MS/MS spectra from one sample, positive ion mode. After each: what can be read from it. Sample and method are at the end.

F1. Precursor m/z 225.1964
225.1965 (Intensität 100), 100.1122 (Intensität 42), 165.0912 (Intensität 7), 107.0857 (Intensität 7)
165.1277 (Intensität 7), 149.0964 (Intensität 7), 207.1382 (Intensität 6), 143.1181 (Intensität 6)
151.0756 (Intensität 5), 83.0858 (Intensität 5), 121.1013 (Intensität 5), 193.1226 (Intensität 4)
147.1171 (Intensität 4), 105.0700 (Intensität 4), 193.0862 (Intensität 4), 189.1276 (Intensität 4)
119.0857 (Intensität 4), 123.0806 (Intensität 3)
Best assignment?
[M+H]+ of C13H24N2O; a weak lead is Dicyclohexylurea, O=C(NC1CCCCC1)NC1CCCCC1 or something close to it. (p = 0.67). It comes off at 8.5 min.
Structure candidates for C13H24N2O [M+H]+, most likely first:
- Dicyclohexylurea, O=C(NC1CCCCC1)NC1CCCCC1 0.45
- not listed 0.55
Annotated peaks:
- m/z 83.0858 C6H11+
- m/z 100.1122 C6H14N+
- m/z 105.0700 C8H9+
- m/z 107.0857 C8H11+
- m/z 119.0857 C9H11+
- m/z 121.1013 C9H13+
- m/z 123.0806 C8H11O+
- m/z 143.1181 C7H15N2O+ loss of C6H10
- m/z 147.1171 C11H15+ loss of C2H10N2O
- m/z 165.1277 C11H17O+ loss of C2H8N2
- m/z 225.1965 precursor

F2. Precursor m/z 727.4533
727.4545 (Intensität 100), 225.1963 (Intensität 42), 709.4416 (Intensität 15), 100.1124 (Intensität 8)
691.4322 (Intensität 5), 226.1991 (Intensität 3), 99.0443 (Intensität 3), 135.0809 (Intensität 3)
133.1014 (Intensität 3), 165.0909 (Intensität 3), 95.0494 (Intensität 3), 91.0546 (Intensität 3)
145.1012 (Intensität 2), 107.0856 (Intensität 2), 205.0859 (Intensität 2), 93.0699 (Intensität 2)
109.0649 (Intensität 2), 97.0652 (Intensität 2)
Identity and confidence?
Best ion formula, uncertain: C41H63N2O9+. (p = 0.58). It comes off at 8.4 min.
Annotated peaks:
- m/z 91.0546 C7H7+
- m/z 93.0699 C7H9+
- m/z 95.0494 C6H7O+
- m/z 97.0652 C6H9O+
- m/z 99.0443 C5H7O2+
- m/z 100.1124 C6H14N+
- m/z 107.0856 C8H11+
- m/z 109.0649 C7H9O+
- m/z 133.1014 C10H13+
- m/z 135.0809 C9H11O+
- m/z 145.1012 C11H13+
- m/z 165.0909 C10H13O2+
- m/z 205.0859 C12H13O3+
- m/z 225.1963 C13H25N2O+
- m/z 691.4322 C41H59N2O7+ loss of 2 H2O
- m/z 709.4416 C41H61N2O8+ loss of H2O
- m/z 727.4545 precursor

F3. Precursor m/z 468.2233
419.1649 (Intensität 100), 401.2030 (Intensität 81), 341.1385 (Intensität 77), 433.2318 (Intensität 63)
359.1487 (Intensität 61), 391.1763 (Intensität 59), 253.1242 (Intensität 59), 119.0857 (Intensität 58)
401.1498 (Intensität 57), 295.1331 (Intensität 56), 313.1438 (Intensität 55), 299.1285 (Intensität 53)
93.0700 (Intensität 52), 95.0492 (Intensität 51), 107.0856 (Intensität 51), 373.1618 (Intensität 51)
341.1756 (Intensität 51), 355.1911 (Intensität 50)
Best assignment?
Ion C23H34NO9+, likely [M+NH4]+ of C23H30O9; structure open. (p = 0.96). It comes off at 8.5 min.
Annotated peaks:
- m/z 93.0700 C7H9+
- m/z 95.0492 C6H7O+
- m/z 107.0856 C8H11+
- m/z 119.0857 C9H11+
- m/z 341.1385 C20H21O5+
- m/z 341.1756 C21H25O4+
- m/z 355.1911 C22H27O4+
- m/z 359.1487 C20H23O6+
- m/z 391.1763 C21H27O7+ loss of C2H7NO2

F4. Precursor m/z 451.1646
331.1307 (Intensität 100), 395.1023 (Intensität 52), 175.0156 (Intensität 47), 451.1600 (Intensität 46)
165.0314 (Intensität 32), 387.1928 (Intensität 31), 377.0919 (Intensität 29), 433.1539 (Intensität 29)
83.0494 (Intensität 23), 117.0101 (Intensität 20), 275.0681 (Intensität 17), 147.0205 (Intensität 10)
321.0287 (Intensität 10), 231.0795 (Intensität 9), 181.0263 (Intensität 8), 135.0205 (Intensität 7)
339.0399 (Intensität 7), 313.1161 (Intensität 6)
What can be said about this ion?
Best ion formula, uncertain: C19H33O8P2+. (p = 0.61). It comes off at 8.8 min.
Annotated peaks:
- m/z 83.0494 C5H7O+
- m/z 135.0205 C4H8O3P+
- m/z 147.0205 C5H8O3P+
- m/z 165.0314 C5H10O4P+
- m/z 175.0156 C6H8O4P+
- m/z 181.0263 C5H10O5P+
- m/z 321.0287 C11H15O7P2+
- m/z 339.0399 C11H17O8P2+
- m/z 377.0919 C15H23O7P2+ loss of C4H10O
- m/z 395.1023 C15H25O8P2+ loss of C4H8
- m/z 433.1539 C19H31O7P2+ loss of H2O
- m/z 451.1600 precursor

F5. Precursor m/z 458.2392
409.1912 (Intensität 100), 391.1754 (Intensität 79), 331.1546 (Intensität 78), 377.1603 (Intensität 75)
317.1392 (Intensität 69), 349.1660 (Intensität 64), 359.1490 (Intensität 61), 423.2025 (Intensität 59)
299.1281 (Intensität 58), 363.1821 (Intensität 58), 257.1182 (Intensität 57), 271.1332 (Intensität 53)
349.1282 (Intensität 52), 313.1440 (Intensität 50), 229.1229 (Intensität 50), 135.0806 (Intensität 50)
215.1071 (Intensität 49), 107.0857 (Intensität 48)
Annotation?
Ion C22H36NO9+, likely [M+NH4]+ of C22H32O9; structure open. (p = 0.94). It comes off at 8.7 min.
Annotated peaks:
- m/z 107.0857 C8H11+
- m/z 135.0806 C9H11O+
- m/z 215.1071 C14H15O2+
- m/z 229.1229 C15H17O2+
- m/z 313.1440 C19H21O4+
- m/z 331.1546 C19H23O5+
- m/z 349.1660 C19H25O6+
- m/z 359.1490 C20H23O6+ loss of C2H13NO3
- m/z 377.1603 C20H25O7+ loss of C2H11NO2
- m/z 391.1754 C21H27O7+ loss of CH9NO2
- m/z 423.2025 C22H31O8+ loss of H2O + NH3

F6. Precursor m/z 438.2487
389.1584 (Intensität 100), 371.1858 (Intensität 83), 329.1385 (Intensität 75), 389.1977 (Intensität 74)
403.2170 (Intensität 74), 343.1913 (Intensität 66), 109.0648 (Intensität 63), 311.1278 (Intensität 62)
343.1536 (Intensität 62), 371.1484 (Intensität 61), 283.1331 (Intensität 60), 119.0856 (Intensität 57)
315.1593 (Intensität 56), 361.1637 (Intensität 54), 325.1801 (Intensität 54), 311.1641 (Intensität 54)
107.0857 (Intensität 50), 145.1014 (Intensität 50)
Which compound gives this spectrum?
Ion C23H36NO7+, likely [M+NH4]+ of C23H32O7; structure open. (p = 0.97). It comes off at 8.9 min.
Annotated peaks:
- m/z 107.0857 C8H11+
- m/z 109.0648 C7H9O+
- m/z 119.0856 C9H11+
- m/z 145.1014 C11H13+
- m/z 311.1641 C20H23O3+
- m/z 325.1801 C21H25O3+
- m/z 343.1536 C20H23O5+ loss of C3H13NO2
- m/z 343.1913 C21H27O4+ loss of C2H9NO3
- m/z 371.1858 C22H27O5+ loss of CH9NO2

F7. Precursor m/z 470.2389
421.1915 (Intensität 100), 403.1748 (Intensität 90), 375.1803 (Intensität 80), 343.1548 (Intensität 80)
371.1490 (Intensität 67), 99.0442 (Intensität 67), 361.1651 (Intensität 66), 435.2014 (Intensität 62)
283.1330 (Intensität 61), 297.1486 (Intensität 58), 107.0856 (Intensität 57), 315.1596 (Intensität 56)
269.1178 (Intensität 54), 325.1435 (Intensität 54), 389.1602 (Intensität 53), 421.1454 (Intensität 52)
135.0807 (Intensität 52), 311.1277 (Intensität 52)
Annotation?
Ion C23H36NO9+, likely [M+NH4]+ of C23H32O9; structure open. (p = 0.95). It comes off at 8.5 min.
Annotated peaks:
- m/z 99.0442 C5H7O2+
- m/z 107.0856 C8H11+
- m/z 135.0807 C9H11O+
- m/z 325.1435 C20H21O4+
- m/z 343.1548 C20H23O5+
- m/z 361.1651 C20H25O6+
- m/z 371.1490 C21H23O6+ loss of C2H13NO3
- m/z 375.1803 C21H27O6+ loss of C2H9NO3
- m/z 389.1602 C21H25O7+ loss of C2H11NO2
- m/z 403.1748 C22H27O7+ loss of CH9NO2
- m/z 435.2014 C23H31O8+ loss of H2O + NH3

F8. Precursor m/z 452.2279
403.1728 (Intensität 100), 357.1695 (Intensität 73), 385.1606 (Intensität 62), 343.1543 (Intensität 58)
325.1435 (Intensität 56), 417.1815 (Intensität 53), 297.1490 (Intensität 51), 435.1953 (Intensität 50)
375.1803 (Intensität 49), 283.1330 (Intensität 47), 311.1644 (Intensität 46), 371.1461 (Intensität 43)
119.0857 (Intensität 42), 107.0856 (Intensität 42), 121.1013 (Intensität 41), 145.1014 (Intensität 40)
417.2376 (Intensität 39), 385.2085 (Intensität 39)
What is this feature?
Ion C23H34NO8+, likely [M+NH4]+ of C23H30O8; structure open. (p = 0.96). It comes off at 9.0 min.
Annotated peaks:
- m/z 107.0856 C8H11+
- m/z 119.0857 C9H11+
- m/z 121.1013 C9H13+
- m/z 145.1014 C11H13+
- m/z 311.1644 C20H23O3+
- m/z 325.1435 C20H21O4+
- m/z 343.1543 C20H23O5+
- m/z 357.1695 C21H25O5+ loss of C2H9NO3
- m/z 375.1803 C21H27O6+ loss of C2H7NO2

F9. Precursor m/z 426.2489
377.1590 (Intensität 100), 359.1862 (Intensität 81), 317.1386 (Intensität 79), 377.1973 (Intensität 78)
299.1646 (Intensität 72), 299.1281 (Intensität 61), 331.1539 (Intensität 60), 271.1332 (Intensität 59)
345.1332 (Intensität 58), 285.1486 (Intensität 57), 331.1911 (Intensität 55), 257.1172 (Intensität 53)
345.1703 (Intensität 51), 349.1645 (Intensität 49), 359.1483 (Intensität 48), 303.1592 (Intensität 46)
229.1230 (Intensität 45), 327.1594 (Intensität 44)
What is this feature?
Ion C22H36NO7+, likely [M+NH4]+ of C22H32O7; structure open. (p = 0.96). It comes off at 9.1 min.
Annotated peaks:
- m/z 229.1230 C15H17O2+
- m/z 299.1646 C19H23O3+
- m/z 327.1594 C20H23O4+ loss of C2H13NO3
- m/z 331.1539 C19H23O5+ loss of C3H13NO2
- m/z 331.1911 C20H27O4+ loss of C2H9NO3
- m/z 345.1703 C20H25O5+ loss of C2H11NO2
- m/z 349.1645 C19H25O6+ loss of C3H11NO
- m/z 359.1862 C21H27O5+ loss of CH9NO2
- m/z 377.1973 C21H29O6+ loss of CH7NO

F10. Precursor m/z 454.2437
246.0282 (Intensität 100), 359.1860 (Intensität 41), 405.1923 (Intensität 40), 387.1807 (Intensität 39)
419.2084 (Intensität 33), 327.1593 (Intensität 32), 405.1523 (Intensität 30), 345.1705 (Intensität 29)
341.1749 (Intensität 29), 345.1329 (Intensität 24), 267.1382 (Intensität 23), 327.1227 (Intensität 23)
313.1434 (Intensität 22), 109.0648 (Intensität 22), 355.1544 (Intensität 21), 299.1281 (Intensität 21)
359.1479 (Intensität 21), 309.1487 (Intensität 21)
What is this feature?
Ion C23H36NO8+, likely [M+NH4]+ of C23H32O8; structure open. (p = 0.94). It comes off at 8.7 min.
Annotated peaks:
- m/z 109.0648 C7H9O+
- m/z 309.1487 C20H21O3+
- m/z 327.1593 C20H23O4+
- m/z 341.1749 C21H25O4+
- m/z 345.1705 C20H25O5+
- m/z 355.1544 C21H23O5+ loss of C2H13NO3
- m/z 359.1860 C21H27O5+ loss of C2H9NO3
- m/z 387.1807 C22H27O6+ loss of CH9NO2
- m/z 405.1923 C22H29O7+ loss of CH7NO

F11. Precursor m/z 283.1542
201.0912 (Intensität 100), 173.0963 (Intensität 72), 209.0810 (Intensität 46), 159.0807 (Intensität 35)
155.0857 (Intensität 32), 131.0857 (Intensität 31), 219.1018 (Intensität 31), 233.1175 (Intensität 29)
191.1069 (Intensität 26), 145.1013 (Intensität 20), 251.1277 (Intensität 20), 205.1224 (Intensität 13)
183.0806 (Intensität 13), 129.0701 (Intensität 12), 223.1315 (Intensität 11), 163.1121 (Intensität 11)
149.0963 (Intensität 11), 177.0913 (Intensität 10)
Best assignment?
Ion C15H23O5+, likely [M+H]+ of C15H22O5; structure open. (p = 0.89). It comes off at 8.5 min.
Annotated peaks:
- m/z 129.0701 C10H9+
- m/z 131.0857 C10H11+
- m/z 145.1013 C11H13+
- m/z 149.0963 C10H13O+
- m/z 155.0857 C12H11+
- m/z 163.1121 C11H15O+
- m/z 173.0963 C12H13O+
- m/z 177.0913 C11H13O2+
- m/z 183.0806 C13H11O+
- m/z 191.1069 C12H15O2+ loss of C3H8O3
- m/z 201.0912 C13H13O2+ loss of C2H10O3
- m/z 205.1224 C13H17O2+ loss of C2H6O3
- m/z 209.0810 C11H13O4+ loss of C4H10O
- m/z 219.1018 C13H15O3+ loss of C2H8O2
- m/z 233.1175 C14H17O3+ loss of CH6O2
- m/z 251.1277 C14H19O4+ loss of CH4O

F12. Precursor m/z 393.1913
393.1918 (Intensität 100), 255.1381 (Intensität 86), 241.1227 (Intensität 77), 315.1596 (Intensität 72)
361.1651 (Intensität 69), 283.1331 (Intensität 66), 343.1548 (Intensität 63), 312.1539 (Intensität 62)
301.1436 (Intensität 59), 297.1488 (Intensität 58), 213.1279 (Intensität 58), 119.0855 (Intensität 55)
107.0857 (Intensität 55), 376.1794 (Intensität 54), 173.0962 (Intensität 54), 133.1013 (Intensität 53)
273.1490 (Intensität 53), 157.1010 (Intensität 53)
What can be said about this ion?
Ion C21H29O7+, likely [M+H]+ of C21H28O7; structure open. (p = 0.83). It comes off at 8.7 min.
Annotated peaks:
- m/z 107.0857 C8H11+
- m/z 119.0855 C9H11+
- m/z 133.1013 C10H13+
- m/z 157.1010 C12H13+
- m/z 173.0962 C12H13O+
- m/z 213.1279 C15H17O+
- m/z 241.1227 C16H17O2+
- m/z 255.1381 C17H19O2+
- m/z 273.1490 C17H21O3+
- m/z 283.1331 C18H19O3+
- m/z 297.1488 C19H21O3+ loss of C2H8O4
- m/z 301.1436 C18H21O4+ loss of C3H8O3
- m/z 315.1596 C19H23O4+ loss of C2H6O3
- m/z 343.1548 C20H23O5+ loss of CH6O2
- m/z 361.1651 C20H25O6+ loss of CH4O
- m/z 393.1918 precursor

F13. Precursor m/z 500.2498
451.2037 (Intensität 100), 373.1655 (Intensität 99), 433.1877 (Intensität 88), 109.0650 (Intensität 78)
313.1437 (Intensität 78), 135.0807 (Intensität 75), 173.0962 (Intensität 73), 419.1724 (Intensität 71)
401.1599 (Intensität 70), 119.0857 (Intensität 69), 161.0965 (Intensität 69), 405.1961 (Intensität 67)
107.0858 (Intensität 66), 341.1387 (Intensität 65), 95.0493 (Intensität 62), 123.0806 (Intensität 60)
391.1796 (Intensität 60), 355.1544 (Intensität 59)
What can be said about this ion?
Ion C24H38NO10+, likely [M+NH4]+ of C24H34O10; structure open. (p = 0.95). It comes off at 8.5 min.
Annotated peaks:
- m/z 95.0493 C6H7O+
- m/z 107.0858 C8H11+
- m/z 109.0650 C7H9O+
- m/z 119.0857 C9H11+
- m/z 123.0806 C8H11O+
- m/z 135.0807 C9H11O+
- m/z 161.0965 C11H13O+
- m/z 173.0962 C12H13O+
- m/z 355.1544 C21H23O5+
- m/z 373.1655 C21H25O6+
- m/z 401.1599 C22H25O7+ loss of C2H13NO3

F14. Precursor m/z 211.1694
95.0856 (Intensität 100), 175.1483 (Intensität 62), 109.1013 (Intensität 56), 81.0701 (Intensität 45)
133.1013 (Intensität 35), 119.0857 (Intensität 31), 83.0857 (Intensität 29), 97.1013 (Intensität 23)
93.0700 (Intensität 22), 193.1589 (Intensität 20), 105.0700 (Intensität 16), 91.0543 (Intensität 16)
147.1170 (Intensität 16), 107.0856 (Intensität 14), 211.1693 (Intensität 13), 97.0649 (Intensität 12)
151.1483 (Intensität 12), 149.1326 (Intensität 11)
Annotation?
Probably FA 13:1;O, C13H24O3, as [M+H-H2O]+. (p = 0.72). It comes off at 9.2 min.
Annotated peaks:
- m/z 81.0701 C6H9+
- m/z 83.0857 C6H11+
- m/z 91.0543 C7H7+
- m/z 93.0700 C7H9+
- m/z 95.0856 C7H11+
- m/z 97.0649 C6H9O+
- m/z 97.1013 C7H13+
- m/z 105.0700 C8H9+
- m/z 107.0856 C8H11+
- m/z 109.1013 C8H13+
- m/z 133.1013 C10H13+ loss of C3H10O2
- m/z 147.1170 C11H15+ loss of C2H8O2
- m/z 149.1326 C11H17+ loss of C2H6O2
- m/z 151.1483 C11H19+ loss of C2H4O2
- m/z 175.1483 C13H19+ loss of 2 H2O
- m/z 193.1589 C13H21O+ loss of H2O
- m/z 211.1693 precursor

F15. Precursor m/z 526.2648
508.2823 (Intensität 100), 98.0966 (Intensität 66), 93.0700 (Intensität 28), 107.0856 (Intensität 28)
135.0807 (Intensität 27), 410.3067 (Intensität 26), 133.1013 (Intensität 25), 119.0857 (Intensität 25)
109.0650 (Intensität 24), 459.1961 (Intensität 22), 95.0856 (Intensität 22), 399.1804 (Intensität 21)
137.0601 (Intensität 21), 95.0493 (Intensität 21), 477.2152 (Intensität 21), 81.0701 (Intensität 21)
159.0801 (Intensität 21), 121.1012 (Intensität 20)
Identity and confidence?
The ion is C26H40NO10+. (p = 0.93). It comes off at 9.1 min.
Annotated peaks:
- m/z 81.0701 C6H9+
- m/z 93.0700 C7H9+
- m/z 95.0493 C6H7O+
- m/z 95.0856 C7H11+
- m/z 107.0856 C8H11+
- m/z 109.0650 C7H9O+
- m/z 119.0857 C9H11+
- m/z 121.1012 C9H13+
- m/z 133.1013 C10H13+
- m/z 135.0807 C9H11O+
- m/z 137.0601 C8H9O2+
- m/z 159.0801 C11H11O+
- m/z 399.1804 C23H27O6+

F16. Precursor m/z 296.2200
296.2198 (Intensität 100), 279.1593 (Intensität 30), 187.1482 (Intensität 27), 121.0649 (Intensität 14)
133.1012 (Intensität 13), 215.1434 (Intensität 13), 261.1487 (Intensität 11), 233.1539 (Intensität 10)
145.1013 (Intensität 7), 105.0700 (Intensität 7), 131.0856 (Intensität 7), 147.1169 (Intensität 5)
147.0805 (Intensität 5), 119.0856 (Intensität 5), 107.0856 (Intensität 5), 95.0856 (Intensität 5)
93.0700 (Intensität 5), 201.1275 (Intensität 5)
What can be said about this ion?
By mass alone: 95.0856 C7H11+, 93.0700 C7H9+. It comes off at 9.2 min.

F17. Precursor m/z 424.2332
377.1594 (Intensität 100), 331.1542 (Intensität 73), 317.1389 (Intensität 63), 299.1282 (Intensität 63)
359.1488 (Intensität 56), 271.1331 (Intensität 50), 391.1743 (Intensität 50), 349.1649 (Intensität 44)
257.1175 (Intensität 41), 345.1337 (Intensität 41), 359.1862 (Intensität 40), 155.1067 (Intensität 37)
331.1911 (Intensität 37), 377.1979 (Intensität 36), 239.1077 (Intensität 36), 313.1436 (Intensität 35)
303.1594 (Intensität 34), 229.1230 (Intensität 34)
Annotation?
Best ion formula, uncertain: C22H34NO7+. (p = 0.75). It comes off at 8.6 min.
Annotated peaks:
- m/z 155.1067 C9H15O2+
- m/z 229.1230 C15H17O2+
- m/z 303.1594 C18H23O4+
- m/z 313.1436 C19H21O4+
- m/z 331.1542 C19H23O5+ loss of C3H11NO2
- m/z 331.1911 C20H27O4+ loss of C2H7NO3
- m/z 349.1649 C19H25O6+ loss of C3H9NO
- m/z 359.1862 C21H27O5+ loss of CH7NO2

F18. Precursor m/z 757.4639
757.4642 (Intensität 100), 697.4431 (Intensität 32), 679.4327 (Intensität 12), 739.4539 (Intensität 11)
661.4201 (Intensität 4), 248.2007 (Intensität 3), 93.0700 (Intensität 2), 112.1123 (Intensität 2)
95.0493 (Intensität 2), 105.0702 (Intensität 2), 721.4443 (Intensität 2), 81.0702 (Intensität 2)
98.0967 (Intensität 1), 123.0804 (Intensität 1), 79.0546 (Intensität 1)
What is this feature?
Ion C42H65N2O10+, likely [M+H]+ of C42H64N2O10; structure open. (p = 0.70). It comes off at 8.9 min.
Structure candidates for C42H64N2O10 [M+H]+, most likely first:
- CNCCNCC1(O)C2OC(=O)C=C2C2C(CC3(O)C2(C)CCC2C3(O)CC3CC(C(C)C4CCCC4)CCC4C(O)CCC2(C=O)C34OC(C)=O)C1O (in silico) 0.05
- CNCCNCC1(O)C2OC(=O)C=C2C2C(CC3(OC(C)=O)C2(C)CCC2C3(O)CC3CC(C(C)C4CCCC4)CCC4C(O)CCC2(C=O)C34O)C1O (in silico) 0.03
- CNCCNCC1(O)C2OC(=O)C=C2C2C(CC3(O)C2(C)CCC2C3(O)CC3CC(C(C)C4CCCC4)CCC4C(OC(C)=O)CCC2(C=O)C34O)C1O (in silico) 0.03
- not listed 0.89
Annotated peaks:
- m/z 79.0546 C6H7+
- m/z 81.0702 C6H9+
- m/z 93.0700 C7H9+
- m/z 95.0493 C6H7O+
- m/z 98.0967 C6H12N+
- m/z 105.0702 C8H9+
- m/z 112.1123 C7H14N+
- m/z 123.0804 C8H11O+
- m/z 248.2007 C16H26NO+
- m/z 661.4201 C40H57N2O6+ loss of C2H8O4
- m/z 679.4327 C40H59N2O7+ loss of C2H6O3
- m/z 697.4431 C40H61N2O8+ loss of C2H4O2
- m/z 721.4443 C42H61N2O8+ loss of 2 H2O
- m/z 739.4539 C42H63N2O9+ loss of H2O
- m/z 757.4642 precursor

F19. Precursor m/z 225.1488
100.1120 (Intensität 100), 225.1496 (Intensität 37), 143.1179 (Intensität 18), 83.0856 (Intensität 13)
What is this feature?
The ion is C13H21O3+. A better scan would help confirm this. It comes off at 8.4 min.

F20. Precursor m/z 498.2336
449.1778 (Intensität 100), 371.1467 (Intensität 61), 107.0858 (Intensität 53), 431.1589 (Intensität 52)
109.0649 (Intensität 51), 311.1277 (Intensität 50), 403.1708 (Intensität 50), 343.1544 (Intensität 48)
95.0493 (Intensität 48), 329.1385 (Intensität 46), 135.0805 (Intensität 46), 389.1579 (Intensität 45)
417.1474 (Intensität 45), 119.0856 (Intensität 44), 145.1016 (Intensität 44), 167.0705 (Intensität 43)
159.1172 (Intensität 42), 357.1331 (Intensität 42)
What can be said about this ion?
Best ion formula, uncertain: C24H36NO10+. (p = 0.54). It comes off at 8.6 min.
Structure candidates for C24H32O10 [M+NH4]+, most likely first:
- C=C1C(OO)CC(OC(C)=O)C2(C)C(OC(C)=O)CCC(C)=CC3OC(=O)C4(C)OC34C(O)C12 0.20
- CC(=O)OC1CC2OC2(C)C2C(OC(C)=O)C34OC3(C)C(=O)OC4C=C(C)CC(O)C(O)C12C 0.04
- CC(=O)OC1CC(C)=CC2OC(=O)C3(C)OC23C(OC(C)=O)C2C3(C)OC3CC(O)C2(C)C1O 0.03
- not listed 0.73
Annotated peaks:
- m/z 95.0493 C6H7O+
- m/z 107.0858 C8H11+
- m/z 109.0649 C7H9O+
- m/z 119.0856 C9H11+
- m/z 135.0805 C9H11O+
- m/z 145.1016 C11H13+
- m/z 159.1172 C12H15+
- m/z 167.0705 C9H11O3+

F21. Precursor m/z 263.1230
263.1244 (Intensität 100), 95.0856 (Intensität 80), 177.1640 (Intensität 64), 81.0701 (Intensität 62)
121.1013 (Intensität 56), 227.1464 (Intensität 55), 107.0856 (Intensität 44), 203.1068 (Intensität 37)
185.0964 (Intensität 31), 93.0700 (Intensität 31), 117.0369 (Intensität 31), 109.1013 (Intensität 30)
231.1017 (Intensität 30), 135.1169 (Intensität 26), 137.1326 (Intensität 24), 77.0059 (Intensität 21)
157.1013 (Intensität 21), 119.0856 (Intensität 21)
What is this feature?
Mass differences fit HCl to 227.1464. By mass alone: 157.1013 C12H13+, 137.1326 C10H17+, 135.1169 C10H15+, 121.1013 C9H13+, 119.0856 C9H11+, 109.1013 C8H13+, 107.0856 C8H11+, 95.0856 C7H11+, 93.0700 C7H9+, 81.0701 C6H9+. It comes off at 8.7 min.

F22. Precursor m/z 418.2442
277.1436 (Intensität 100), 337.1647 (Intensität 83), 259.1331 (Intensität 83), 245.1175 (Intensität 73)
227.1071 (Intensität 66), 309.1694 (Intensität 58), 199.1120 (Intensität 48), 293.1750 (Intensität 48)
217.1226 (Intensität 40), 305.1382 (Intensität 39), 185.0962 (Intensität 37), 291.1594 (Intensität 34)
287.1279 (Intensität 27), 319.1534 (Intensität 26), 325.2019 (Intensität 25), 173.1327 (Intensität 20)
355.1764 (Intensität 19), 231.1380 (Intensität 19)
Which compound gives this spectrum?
Ion C20H36NO8+, likely [M+NH4]+ of C20H32O8; structure open. (p = 0.96). It comes off at 9.1 min.
Annotated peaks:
- m/z 173.1327 C13H17+
- m/z 185.0962 C13H13O+
- m/z 199.1120 C14H15O+
- m/z 217.1226 C14H17O2+
- m/z 227.1071 C15H15O2+
- m/z 287.1279 C17H19O4+
- m/z 291.1594 C17H23O4+
- m/z 293.1750 C17H25O4+
- m/z 305.1382 C17H21O5+
- m/z 309.1694 C17H25O5+
- m/z 319.1534 C18H23O5+ loss of C2H13NO3
- m/z 325.2019 C18H29O5+ loss of C2H7NO3
- m/z 337.1647 C18H25O6+ loss of C2H11NO2
- m/z 355.1764 C18H27O7+ loss of C2H9NO

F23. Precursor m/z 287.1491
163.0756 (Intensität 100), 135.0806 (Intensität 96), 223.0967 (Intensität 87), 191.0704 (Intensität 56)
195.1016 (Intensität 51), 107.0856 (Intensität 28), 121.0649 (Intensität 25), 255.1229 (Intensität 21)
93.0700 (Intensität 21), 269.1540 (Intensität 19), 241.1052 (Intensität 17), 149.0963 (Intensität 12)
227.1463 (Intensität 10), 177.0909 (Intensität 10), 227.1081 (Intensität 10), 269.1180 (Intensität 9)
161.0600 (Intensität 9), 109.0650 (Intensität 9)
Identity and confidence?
Ion C14H23O6+, likely [M+H]+ of C14H22O6; structure open. (p = 0.97). It comes off at 8.4 min.
Annotated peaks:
- m/z 93.0700 C7H9+
- m/z 107.0856 C8H11+
- m/z 109.0650 C7H9O+
- m/z 121.0649 C8H9O+
- m/z 135.0806 C9H11O+
- m/z 149.0963 C10H13O+
- m/z 177.0909 C11H13O2+
- m/z 191.0704 C11H11O3+ loss of C3H12O3
- m/z 195.1016 C11H15O3+ loss of C3H8O3
- m/z 223.0967 C12H15O4+ loss of C2H8O2
- m/z 255.1229 C13H19O5+ loss of CH4O

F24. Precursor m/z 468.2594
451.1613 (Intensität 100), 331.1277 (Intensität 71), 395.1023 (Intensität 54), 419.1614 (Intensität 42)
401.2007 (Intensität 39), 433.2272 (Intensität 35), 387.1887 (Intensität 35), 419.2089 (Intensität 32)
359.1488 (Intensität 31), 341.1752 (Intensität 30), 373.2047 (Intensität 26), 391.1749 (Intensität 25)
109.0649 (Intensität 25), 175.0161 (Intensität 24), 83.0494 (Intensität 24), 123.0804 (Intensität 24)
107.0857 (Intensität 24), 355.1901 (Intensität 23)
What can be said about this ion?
The ion is C24H38NO8+. It comes off at 8.8 min.

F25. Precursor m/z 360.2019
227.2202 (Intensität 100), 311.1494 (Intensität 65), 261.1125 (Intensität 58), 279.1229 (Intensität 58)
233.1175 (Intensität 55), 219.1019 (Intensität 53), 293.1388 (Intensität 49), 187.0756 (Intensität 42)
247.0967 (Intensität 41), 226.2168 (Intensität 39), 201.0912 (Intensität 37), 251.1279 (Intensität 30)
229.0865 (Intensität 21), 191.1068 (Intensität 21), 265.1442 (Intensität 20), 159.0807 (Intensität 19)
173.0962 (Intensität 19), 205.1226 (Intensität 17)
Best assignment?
The ion is C17H30NO7+. (p = 0.99). It comes off at 8.4 min.
Annotated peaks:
- m/z 159.0807 C11H11O+
- m/z 173.0962 C12H13O+
- m/z 187.0756 C12H11O2+
- m/z 191.1068 C12H15O2+
- m/z 226.2168 C14H28NO+
- m/z 229.0865 C14H13O3+
- m/z 233.1175 C14H17O3+
- m/z 247.0967 C14H15O4+
- m/z 251.1279 C14H19O4+
- m/z 261.1125 C15H17O4+ loss of C2H13NO3
- m/z 265.1442 C15H21O4+ loss of C2H9NO3
- m/z 279.1229 C15H19O5+ loss of C2H11NO2
- m/z 293.1388 C16H21O5+ loss of CH9NO2
- m/z 311.1494 C16H23O6+ loss of CH7NO

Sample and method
Source given for the study: Ocean Environmental Samples
Acquired on: Q Exactive
Method: Q Exactive
Data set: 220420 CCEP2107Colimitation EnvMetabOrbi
